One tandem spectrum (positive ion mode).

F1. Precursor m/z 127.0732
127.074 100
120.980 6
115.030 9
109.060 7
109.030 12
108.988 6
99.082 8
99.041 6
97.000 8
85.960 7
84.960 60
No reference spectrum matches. No formula scored well. Losses from the precursor: C2H4 to 99.041. Observed at 0.9 min.

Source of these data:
Organism or sample type: Homo sapiens
Mass spectrometer: maXis 4G
Study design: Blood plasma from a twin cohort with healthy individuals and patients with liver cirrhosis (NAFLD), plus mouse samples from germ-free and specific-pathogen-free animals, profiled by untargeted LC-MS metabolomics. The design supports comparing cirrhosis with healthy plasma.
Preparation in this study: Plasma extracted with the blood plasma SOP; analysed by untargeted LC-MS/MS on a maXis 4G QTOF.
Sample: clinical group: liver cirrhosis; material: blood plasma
Data set: Nobel twin study blood plasma
